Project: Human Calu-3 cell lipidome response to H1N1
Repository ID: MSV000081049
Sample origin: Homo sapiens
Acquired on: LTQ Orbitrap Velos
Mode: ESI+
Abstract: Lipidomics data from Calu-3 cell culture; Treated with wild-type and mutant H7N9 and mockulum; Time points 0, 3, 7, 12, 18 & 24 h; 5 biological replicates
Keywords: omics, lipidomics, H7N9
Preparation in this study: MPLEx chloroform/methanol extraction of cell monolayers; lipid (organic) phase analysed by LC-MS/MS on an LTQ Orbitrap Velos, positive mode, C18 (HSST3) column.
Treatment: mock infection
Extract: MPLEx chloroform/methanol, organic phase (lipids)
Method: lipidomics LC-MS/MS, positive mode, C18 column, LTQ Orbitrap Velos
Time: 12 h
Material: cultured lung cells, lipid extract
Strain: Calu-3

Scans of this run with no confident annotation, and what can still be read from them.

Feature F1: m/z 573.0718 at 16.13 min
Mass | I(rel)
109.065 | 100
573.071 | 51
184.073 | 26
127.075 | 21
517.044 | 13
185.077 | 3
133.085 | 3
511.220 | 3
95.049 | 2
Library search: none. No formula scored well. Fragments with one fitting formula: 127.075 C7H11O2+, 109.065 C7H9O+.

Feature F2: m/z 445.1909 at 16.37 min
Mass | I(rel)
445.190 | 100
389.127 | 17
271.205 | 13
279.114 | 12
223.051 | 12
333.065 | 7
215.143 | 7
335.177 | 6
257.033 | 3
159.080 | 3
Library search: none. Tentative formulas, best first: C21H35O6P2+ (100% of fragment height). Losses from the precursor: C4H8 to 389.127.

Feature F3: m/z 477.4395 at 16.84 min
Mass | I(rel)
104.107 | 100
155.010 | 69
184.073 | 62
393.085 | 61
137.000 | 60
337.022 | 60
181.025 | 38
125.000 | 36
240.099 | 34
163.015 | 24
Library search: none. No formula scored well. Fragments with one fitting formula: 104.107 C5H14NO+. Commonly read as 104.107 (choline), though other structures fit.

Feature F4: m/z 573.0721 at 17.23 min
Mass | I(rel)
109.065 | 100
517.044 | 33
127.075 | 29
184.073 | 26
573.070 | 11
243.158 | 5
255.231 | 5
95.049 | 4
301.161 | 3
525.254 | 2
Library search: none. No formula scored well. Fragments with one fitting formula: 127.075 C7H11O2+, 109.065 C7H9O+.

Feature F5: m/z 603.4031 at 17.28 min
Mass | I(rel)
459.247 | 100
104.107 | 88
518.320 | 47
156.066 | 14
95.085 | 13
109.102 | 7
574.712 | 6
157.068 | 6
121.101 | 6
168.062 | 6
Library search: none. No formula scored well. Fragments with one fitting formula: 156.066 C7H10NO3+, 121.101 C9H13+, 109.102 C8H13+, 104.107 C5H14NO+, 95.085 C7H11+. Commonly read as 104.107 (choline), though other structures fit.

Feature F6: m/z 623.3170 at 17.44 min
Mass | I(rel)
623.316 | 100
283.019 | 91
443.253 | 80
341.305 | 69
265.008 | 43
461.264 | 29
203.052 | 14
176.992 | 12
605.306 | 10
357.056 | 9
A weak lead: LPI 18:0, C27H53O12P, [M+Na]+. Estimated probability 0.53.
Fragment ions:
176.992 = C3H7NaO5P+
203.052 = C6H12NaO6+
265.008 = C6H11NaO8P+
283.019 = C6H13NaO9P+
341.305 = C21H41O3+
357.056 = C9H19NaO11P+
443.253 = C21H41NaO6P+ loss of C6H12O6
461.264 = C21H43NaO7P+ loss of C6H10O5
605.306 = C27H51NaO11P+ loss of H2O
623.316 = precursor

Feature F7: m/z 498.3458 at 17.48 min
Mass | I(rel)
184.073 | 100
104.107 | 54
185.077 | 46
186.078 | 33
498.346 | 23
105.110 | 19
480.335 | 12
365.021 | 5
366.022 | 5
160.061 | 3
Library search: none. No formula scored well. Losses from the precursor: H2O to 480.335. Fragments with one fitting formula: 104.107 C5H14NO+. Commonly read as 104.107 (choline), though other structures fit.

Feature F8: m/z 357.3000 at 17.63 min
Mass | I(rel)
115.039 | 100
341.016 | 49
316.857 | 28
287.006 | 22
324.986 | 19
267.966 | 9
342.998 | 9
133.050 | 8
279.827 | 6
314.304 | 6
Likely formula C21H40O4 ([M+H]+, ion C21H41O4+).

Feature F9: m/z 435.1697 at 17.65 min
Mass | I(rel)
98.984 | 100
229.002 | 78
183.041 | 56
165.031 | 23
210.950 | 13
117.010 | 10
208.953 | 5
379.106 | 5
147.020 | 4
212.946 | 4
Likely formula C19H32O7P2 ([M+H]+, ion C19H33O7P2+). Estimated probability 0.78.
Structure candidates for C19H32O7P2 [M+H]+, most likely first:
CC(C)(C)c1ccc(OP2OCC(CO)(COP(O)O)CO2)c(C(C)(C)C)c1 (in silico) 18%
other 82%
Fragment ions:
98.984 = H4O4P+
147.020 = C5H8O3P+
165.031 = C5H10O4P+
229.002 = C5H11O6P2+
379.106 = C15H25O7P2+ loss of C4H8

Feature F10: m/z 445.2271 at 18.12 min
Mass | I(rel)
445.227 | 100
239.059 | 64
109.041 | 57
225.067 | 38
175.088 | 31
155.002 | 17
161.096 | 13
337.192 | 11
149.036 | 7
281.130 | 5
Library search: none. Tentative formulas, best first: C22H39O5P2+ (96% of fragment height).

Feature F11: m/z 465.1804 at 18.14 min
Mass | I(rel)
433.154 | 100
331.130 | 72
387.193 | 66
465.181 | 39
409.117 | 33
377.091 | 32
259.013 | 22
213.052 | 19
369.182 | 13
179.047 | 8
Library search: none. Tentative formulas, best first: C20H35O8P2+ (100% of fragment height). Top candidate: [M+H]+ of C20H34O8P2. If C20H35O8P2+: assigned ions: 433.154 C19H31O7P2+, 409.117 C16H27O8P2+, 377.091 C15H23O7P2+, 369.182 C19H30O5P+, 259.013 C6H13O7P2+, 179.047 C6H12O4P+. Losses from the precursor: CH4O to 433.154, C4H8 to 409.117.

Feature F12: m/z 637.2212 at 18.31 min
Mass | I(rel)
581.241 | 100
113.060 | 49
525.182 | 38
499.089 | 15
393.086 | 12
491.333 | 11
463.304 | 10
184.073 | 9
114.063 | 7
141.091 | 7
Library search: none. No formula scored well. Fragments with one fitting formula: 141.091 C8H13O2+, 113.060 C6H9O2+.

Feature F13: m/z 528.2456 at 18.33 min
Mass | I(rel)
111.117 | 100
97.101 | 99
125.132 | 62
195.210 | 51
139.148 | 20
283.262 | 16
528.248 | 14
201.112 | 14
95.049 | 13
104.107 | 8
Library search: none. Tentative formulas, best first: C25H38NO11+ (88% of fragment height). Fragments with one fitting formula: 139.148 C10H19+, 125.132 C9H17+, 111.117 C8H15+, 104.107 C5H14NO+, 97.101 C7H13+, 95.049 C6H7O+.

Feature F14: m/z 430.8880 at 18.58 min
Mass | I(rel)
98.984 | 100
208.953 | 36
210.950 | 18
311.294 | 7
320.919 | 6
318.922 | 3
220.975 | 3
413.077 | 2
Reads as inorganic or metal-containing ion. Estimated probability 0.80.

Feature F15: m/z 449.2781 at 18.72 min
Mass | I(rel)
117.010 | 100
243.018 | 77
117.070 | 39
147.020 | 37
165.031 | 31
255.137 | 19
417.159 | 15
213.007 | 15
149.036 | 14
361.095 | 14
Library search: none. No formula scored well. Fragments with one fitting formula: 117.070 C9H9+.

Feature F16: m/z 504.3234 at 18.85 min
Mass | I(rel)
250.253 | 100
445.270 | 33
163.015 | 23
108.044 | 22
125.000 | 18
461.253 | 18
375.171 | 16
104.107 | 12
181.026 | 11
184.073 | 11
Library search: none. No formula scored well. Fragments with one fitting formula: 108.044 C6H6NO+, 104.107 C5H14NO+.

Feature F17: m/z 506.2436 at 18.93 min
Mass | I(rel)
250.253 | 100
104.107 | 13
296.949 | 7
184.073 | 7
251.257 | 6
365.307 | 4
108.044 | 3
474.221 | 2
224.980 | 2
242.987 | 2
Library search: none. No formula scored well. Fragments with one fitting formula: 104.107 C5H14NO+.

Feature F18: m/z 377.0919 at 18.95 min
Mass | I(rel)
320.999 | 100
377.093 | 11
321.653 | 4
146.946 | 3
Likely calcium adduct ion: CaC17H21O7+. This scan alone may not settle the call. Estimated probability 0.76.

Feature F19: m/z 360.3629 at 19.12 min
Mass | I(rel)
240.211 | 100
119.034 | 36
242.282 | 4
Composition C25H46N+; not identified further. This scan alone may not settle the call.

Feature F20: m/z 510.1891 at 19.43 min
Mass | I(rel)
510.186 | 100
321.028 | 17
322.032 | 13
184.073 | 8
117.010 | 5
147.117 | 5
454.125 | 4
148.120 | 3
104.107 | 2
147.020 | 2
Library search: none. No formula scored well. Losses from the precursor: C4H8 to 454.125. Fragments with one fitting formula: 147.117 C11H15+, 104.107 C5H14NO+.

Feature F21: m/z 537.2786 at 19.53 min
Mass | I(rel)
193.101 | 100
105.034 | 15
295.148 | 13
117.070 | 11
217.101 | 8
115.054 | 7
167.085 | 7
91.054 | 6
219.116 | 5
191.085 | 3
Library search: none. No formula scored well. Fragments with one fitting formula: 117.070 C9H9+, 115.054 C9H7+, 91.054 C7H7+.

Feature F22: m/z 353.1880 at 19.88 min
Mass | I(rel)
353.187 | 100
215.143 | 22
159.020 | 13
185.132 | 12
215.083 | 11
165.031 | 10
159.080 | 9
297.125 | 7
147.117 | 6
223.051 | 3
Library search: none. Tentative formulas, best first: C19H30O4P+ (89% of fragment height). Losses from the precursor: C4H8 to 297.125. Fragments with one fitting formula: 147.117 C11H15+.

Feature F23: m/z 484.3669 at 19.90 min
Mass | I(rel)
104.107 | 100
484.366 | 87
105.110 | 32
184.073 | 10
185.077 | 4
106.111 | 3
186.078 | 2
Ion formula probably C24H53NO6P+. What was isolated is the M+2 isotope of that ion. Estimated probability 0.57.

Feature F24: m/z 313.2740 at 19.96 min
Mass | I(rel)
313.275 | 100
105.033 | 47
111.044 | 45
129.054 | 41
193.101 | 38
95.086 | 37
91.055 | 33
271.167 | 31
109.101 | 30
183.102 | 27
Composition C19H37O3+; not identified further. This scan alone may not settle the call.

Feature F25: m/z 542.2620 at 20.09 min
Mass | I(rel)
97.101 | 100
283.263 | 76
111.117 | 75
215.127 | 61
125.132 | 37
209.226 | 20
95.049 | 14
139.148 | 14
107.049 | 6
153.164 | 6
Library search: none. Tentative formulas, best first: C26H40NO11+ (98% of fragment height). Fragments with one fitting formula: 153.164 C11H21+, 139.148 C10H19+, 125.132 C9H17+, 111.117 C8H15+, 97.101 C7H13+, 95.049 C6H7O+.

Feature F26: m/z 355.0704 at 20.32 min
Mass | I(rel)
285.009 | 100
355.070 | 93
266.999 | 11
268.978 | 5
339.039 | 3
Reads as siloxane background ion. Estimated probability 0.95.

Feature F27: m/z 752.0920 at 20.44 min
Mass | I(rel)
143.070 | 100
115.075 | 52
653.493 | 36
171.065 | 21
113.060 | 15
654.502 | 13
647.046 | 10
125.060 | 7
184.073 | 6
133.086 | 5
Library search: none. No formula scored well. Fragments with one fitting formula: 143.070 C7H11O3+, 125.060 C7H9O2+, 115.075 C6H11O2+, 113.060 C6H9O2+.

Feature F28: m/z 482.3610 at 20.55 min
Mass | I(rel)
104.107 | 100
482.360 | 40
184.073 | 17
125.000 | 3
Probably LPC O-16:0, C24H52NO6P, as [M+H]+. Estimated probability 0.84.
Fragment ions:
104.107 = C5H14NO+
184.073 = C5H15NO4P+
482.360 = precursor

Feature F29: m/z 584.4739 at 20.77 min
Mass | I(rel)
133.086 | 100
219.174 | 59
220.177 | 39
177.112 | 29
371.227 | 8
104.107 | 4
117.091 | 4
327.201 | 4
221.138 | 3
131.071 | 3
Likely formula C30H62O9 ([M+NH4]+, ion C30H66NO9+). Likely class: Organooxygen compounds. Estimated probability 0.83.
Structure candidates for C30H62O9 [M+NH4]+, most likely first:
CCCCCCCCCCCCCCOCCOCCOCCOCCOCCOCCOCCOCCO 50%
other 50%
Fragment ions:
133.086 = C6H13O3+
177.112 = C8H17O4+
219.174 = C15H23O+
371.227 = C16H35O9+

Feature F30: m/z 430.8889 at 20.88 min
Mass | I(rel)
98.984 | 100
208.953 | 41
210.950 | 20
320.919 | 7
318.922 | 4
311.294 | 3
Reads as inorganic or metal-containing ion. Estimated probability 0.80.
